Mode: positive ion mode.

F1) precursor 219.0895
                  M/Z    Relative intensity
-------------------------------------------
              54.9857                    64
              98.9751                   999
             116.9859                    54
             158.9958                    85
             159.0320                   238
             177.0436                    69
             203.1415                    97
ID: Reads as metal adduct ion. Confidence 0.71. Retention time: 522 s.

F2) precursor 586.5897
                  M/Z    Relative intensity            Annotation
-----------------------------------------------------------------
             236.2370                   355            C16H30N+
             250.2517                    43            C17H32N+
             264.2686                   589            C18H34N+
             586.5943                   999 C40H76NO+ (precursor)
ID: C40H76NO+; most likely C40H79NO3 as [M+H-2H2O]+. No structure assigned. Likely class: Sphingolipids. Confidence 0.85. Retention time: 510 s.

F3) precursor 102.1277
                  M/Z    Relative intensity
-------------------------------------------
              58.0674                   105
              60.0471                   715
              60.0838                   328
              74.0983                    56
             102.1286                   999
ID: Ion formula probably C6H16N+. Retention time: 479 s.

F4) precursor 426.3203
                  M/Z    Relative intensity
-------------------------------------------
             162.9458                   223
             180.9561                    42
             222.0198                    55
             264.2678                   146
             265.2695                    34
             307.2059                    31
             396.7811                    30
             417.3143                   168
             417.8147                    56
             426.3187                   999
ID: Neutral losses: C6H10O5 to 264.2678. No confident formula. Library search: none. Retention time: 469 s.

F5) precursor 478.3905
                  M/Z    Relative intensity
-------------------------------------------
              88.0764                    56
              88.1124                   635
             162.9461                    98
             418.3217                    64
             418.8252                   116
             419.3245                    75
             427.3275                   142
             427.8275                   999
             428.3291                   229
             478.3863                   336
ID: Ion formula probably C29H52NO4+. A better scan would help confirm this. Much of the strong signal is not assigned to this ion. Retention time: 501 s.

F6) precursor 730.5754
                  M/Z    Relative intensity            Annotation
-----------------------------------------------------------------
             294.3125                    29            C20H40N+
             339.2884                   623           C21H39O3+
             392.2915                   252
             589.5547                    66           C39H73O3+
             712.5666                    25 C41H79NO6P+ (H2O lost)
             730.5739                   999 C41H81NO7P+ (precursor)
ID: Tentatively the lipid PE O-36:2 (C41H80NO7P, [M+H]+). Confidence 0.55. Retention time: 467 s.

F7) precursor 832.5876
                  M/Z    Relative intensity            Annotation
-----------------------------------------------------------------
             184.0732                   100          C5H15NO4P+
             185.0765                     7
             627.5354                    15
             649.5181                   110
             670.6339                     9
             773.5114                   161 C45H74O8P+ (C3H9N lost)
             773.5919                    13
             781.6462                     7
             832.5844                   999 C48H83NO8P+ (precursor)
ID: Tentatively the lipid PC 40:7 (C48H82NO8P, [M+H]+). A better scan would help confirm this. Confidence 0.70. Retention time: 463 s.

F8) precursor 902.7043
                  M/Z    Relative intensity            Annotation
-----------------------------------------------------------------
             184.0722                   114          C5H15NO4P+
             573.4852                    10           C37H65O4+
             600.6335                     6
             743.5828                    11
             823.6631                     9
             843.5902                     7
             867.7114                    16
             902.7007                   999 C54H97NO7P+ (precursor)
ID: Tentatively the lipid PC O-46:7 (C54H96NO7P, [M+H]+). A better scan would help confirm this. Confidence 0.59. Retention time: 491 s.

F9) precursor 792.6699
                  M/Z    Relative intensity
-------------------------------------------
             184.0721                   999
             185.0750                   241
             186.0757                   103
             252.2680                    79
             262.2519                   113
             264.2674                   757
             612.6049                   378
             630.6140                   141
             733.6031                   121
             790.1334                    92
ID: Neutral losses: C6H10O5 to 630.6140, C6H12O6 to 612.6049. No confident formula. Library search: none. Retention time: 478 s.

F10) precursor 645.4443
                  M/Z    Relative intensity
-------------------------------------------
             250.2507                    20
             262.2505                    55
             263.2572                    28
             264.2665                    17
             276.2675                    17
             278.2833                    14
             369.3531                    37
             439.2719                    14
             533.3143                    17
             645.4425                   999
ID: Ion formula probably C42H62O3P+. Another ion of the same compound would help confirm this. Retention time: 526 s.

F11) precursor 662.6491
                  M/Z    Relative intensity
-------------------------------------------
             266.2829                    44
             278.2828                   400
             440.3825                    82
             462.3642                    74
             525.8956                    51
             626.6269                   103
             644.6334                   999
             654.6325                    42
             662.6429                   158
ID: Neutral losses: H2O to 644.6334, 2 H2O to 626.6269. Candidate ion formulas, none certain: C43H84NO3+ 0.19. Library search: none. Retention time: 518 s.

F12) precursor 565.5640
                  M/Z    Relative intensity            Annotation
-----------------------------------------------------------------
             162.9451                    15
             281.2937                   109           C18H37N2+
             282.2798                   224           C18H36NO+
             299.3057                   102          C18H39N2O+
             309.3258                    94           C20H41N2+
             310.3084                   253           C20H40NO+
             327.3354                   117          C20H43N2O+
             426.3151                    16
             563.6881                    37
             565.5643                   999 C36H73N2O2+ (precursor)
ID: Likely N-[2-(hexadecanoylamino)ethyl]octadecanamide, CCCCCCCCCCCCCCCCCC(=O)NCCNC(=O)CCCCCCCCCCCCCCC or a close isomer (C36H72N2O2, [M+H]+). Likely class: Fatty Acyls. Confidence 0.73. Retention time: 465 s.
Chance of each structure for C36H72N2O2 [M+H]+: N-[2-(hexadecanoylamino)ethyl]octadecanamide, CCCCCCCCCCCCCCCCCC(=O)NCCNC(=O)CCCCCCCCCCCCCCC: 73% | other: 27%

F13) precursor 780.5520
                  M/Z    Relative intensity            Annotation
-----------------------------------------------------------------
             100.1115                    14             C6H14N+
             146.9807                    13          C2H5NaO4P+
             184.0736                    30
             465.2415                     9
             575.5036                    19
             597.4846                   138
             721.4786                   106 C39H71NaO8P+ (C3H9N lost)
             745.6121                    12
             778.0184                    19
             780.5517                   999 C42H80NNaO8P+ (precursor)
ID: Ion formula probably C42H80NNaO8P+. A better scan would help confirm this. Confidence 0.80. Retention time: 527 s.

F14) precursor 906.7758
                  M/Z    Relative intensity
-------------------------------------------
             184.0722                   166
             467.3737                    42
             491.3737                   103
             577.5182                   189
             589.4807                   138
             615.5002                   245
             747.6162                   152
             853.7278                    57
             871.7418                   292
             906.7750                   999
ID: No confident formula. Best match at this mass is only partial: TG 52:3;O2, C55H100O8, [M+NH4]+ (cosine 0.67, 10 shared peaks). Retention time: 529 s.

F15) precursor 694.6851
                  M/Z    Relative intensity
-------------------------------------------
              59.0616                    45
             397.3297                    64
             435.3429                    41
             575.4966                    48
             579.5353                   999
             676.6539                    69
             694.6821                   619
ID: Reads as inorganic or metal-containing ion. A better scan would help confirm this. Confidence 0.78. Retention time: 524 s.

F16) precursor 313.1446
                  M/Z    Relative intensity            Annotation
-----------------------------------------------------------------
              91.0547                   838               C7H7+
             149.0230                   999             C8H5O3+
             205.0862                   181           C12H13O3+
             210.9289                    41
             239.0665                   104
             313.1404                   193 C19H21O4+ (precursor)
ID: Likely Benzyl butyl phthalate, CCCCOC(=O)c1ccccc1C(=O)OCc1ccccc1 or a close isomer (C19H20O4, [M+H]+). Likely class: Benzene and substituted derivatives. Confidence 0.81. Retention time: 530 s.
Chance of each structure for C19H20O4 [M+H]+: Benzyl butyl phthalate, CCCCOC(=O)c1ccccc1C(=O)OCc1ccccc1: 45% | other: 55%

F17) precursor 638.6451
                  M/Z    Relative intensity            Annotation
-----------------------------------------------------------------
             266.2822                    43            C18H36N+
             284.2937                   105           C18H38NO+
             354.3717                    71           C23H48NO+
             602.6242                    48 C41H80NO+ (2 H2O lost)
             620.6327                   854 C41H82NO2+ (H2O lost)
             638.6428                   999 C41H84NO3+ (precursor)
ID: Likely the lipid Cer 41:0;O2 (C41H83NO3, [M+H]+). Confidence 0.82. Retention time: 531 s.

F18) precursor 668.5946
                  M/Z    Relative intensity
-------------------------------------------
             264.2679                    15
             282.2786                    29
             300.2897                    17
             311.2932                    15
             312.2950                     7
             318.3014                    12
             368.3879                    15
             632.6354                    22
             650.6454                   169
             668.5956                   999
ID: Ion formula C42H79NNaO3+; adduct and structure open. Another ion of the same compound would help confirm this. Retention time: 491 s.

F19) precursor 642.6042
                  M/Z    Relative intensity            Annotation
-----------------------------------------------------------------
             341.3039                   187           C21H41O3+
             607.5644                   999 C39H75O4+ (H2O + NH3 lost)
             642.6093                   191
ID: Ion formula probably C39H80NO5+. Retention time: 533 s.

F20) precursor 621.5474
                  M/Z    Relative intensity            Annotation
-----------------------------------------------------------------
             262.2525                    99
             263.2545                   100
             265.2531                    52            C18H33O+
             339.2889                   305           C21H39O3+
             529.4965                    48 C36H65O2+ (C3H8O3 lost)
             573.5751                    24
             585.5832                    48
             603.5339                   429 C39H71O4+ (H2O lost)
             603.5899                   395
             621.5456                   999 C39H73O5+ (precursor)
ID: Ion formula probably C39H73O5+. Retention time: 485 s.

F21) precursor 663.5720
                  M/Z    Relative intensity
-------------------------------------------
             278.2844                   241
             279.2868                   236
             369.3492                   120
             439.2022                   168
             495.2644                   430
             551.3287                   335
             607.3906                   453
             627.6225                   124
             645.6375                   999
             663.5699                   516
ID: Ion formula C45H75O3+; adduct and structure open. A better scan would help confirm this. Much of the strong signal is not assigned to this ion. Retention time: 515 s.

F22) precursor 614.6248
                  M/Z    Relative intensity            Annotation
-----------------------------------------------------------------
             264.2677                   911            C18H34N+
             614.6226                   999 C42H80NO+ (precursor)
ID: Likely the lipid Cer 42:1;O2 (C42H83NO3, [M+H-2H2O]+). Confidence 0.88. Retention time: 536 s.

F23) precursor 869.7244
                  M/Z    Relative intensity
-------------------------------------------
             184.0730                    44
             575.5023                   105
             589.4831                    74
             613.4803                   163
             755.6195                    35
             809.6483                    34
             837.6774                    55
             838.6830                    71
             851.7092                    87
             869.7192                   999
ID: Neutral losses: H2O to 851.7092, CH5N to 838.6830. No confident formula. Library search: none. Retention time: 512 s.

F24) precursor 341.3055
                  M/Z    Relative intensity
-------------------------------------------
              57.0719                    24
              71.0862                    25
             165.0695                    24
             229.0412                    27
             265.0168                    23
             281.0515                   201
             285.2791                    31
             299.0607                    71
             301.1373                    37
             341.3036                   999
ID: By mass alone: 71.0862 C5H11+. No confident formula. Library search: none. Retention time: 533 s.

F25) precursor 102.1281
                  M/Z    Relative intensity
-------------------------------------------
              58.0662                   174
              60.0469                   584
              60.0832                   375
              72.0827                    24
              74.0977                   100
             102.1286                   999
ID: Ion formula probably C6H16N+. Retention time: 525 s.

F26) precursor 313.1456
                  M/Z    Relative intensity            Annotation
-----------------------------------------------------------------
              57.0763                    55
              91.0551                   732               C7H7+
             149.0219                   999             C8H5O3+
             205.0851                   258           C12H13O3+
             313.1441                   140 C19H21O4+ (precursor)
ID: Likely Benzyl butyl phthalate, CCCCOC(=O)c1ccccc1C(=O)OCc1ccccc1 or a close isomer (C19H20O4, [M+H]+). Likely class: Benzene and substituted derivatives. Confidence 0.81. Retention time: 469 s.
Chance of each structure for C19H20O4 [M+H]+: Benzyl butyl phthalate, CCCCOC(=O)c1ccccc1C(=O)OCc1ccccc1: 45% | other: 55%

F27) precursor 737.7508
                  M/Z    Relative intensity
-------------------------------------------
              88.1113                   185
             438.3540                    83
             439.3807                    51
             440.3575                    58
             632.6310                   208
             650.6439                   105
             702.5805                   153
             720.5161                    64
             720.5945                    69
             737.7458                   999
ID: By mass alone: 88.1113 C5H14N+. No confident formula. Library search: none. Retention time: 539 s.

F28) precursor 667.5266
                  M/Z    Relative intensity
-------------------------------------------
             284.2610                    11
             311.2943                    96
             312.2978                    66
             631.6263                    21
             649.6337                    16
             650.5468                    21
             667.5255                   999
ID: Ion formula probably C41H72NaO5+. A better scan would help confirm this. Retention time: 488 s.

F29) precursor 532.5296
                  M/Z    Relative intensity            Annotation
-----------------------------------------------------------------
              89.0617                   142
             133.0872                    68
             151.0959                   819            C6H15O4+
             333.3010                   105           C19H41O4+
             515.4064                    76
             532.5284                   999 C32H70NO4+ (precursor)
ID: C32H70NO4+; most likely C32H66O4 as [M+NH4]+. No structure assigned. Confidence 0.74. Retention time: 464 s.
Chance of each structure for C32H66O4 [M+NH4]+: 2-[2-(2-hexacosoxyethoxy)ethoxy]ethanol, CCCCCCCCCCCCCCCCCCCCCCCCCCOCCOCCOCCO: 37% | 1-[2-[2-(2-tridecoxyethoxy)ethoxy]ethoxy]tridecane, CCCCCCCCCCCCCOCCOCCOCCOCCCCCCCCCCCCC: 12% | other: 51%

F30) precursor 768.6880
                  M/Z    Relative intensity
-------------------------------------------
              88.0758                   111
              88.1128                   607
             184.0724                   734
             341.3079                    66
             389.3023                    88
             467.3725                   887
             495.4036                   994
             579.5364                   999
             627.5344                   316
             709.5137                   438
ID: By mass alone: 88.1128 C5H14N+, 88.0758 C4H10NO+. No confident formula. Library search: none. Retention time: 526 s.

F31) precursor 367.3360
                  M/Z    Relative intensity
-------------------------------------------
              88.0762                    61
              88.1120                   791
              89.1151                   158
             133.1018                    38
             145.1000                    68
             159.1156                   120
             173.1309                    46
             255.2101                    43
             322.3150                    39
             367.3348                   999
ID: By mass alone: 88.1120 C5H14N+, 88.0762 C4H10NO+. No confident formula. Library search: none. Retention time: 538 s.

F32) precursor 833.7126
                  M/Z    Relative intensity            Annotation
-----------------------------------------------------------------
             184.0719                   290          C5H15NO4P+
             650.5181                    52
             650.5838                    81         C37H81NO5P+
             650.6382                    15
             774.5090                    46
             774.5759                   141
             774.6261                    23
             804.1278                    17
             831.0074                    14
             833.7057                   999 C47H98N2O7P+ (precursor)
ID: C47H98N2O7P+; most likely C47H97N2O7P as [M+H]+. No structure assigned. Confidence 0.89. Retention time: 489 s.

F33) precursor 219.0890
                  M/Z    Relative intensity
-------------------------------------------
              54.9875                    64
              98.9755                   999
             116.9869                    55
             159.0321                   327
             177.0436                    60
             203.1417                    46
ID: Reads as metal adduct ion. Confidence 0.71. Retention time: 482 s.

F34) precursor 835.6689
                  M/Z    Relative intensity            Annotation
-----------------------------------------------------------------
             652.6005                   150
             776.5940                   268 C44H84NNaO6P+ (C3H9N lost)
             835.6666                   999 C47H93N2NaO6P+ (precursor)
ID: Likely the lipid SM 42:2;O2 (C47H93N2O6P, [M+Na]+). Confidence 0.82. Retention time: 468 s.

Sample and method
Preparation in this study: Serum lipid extraction.
Method: LC-QTOF positive mode
Run type: pooled QC
Project: Metabolomics Workbench ST000688 - GNPS - Biomarkers for different types of Multiple Scelerosis (MS) (BMS vs SPMS lipidomics)
Keywords: Metabolomics Workbench, ST000688, MS analysis
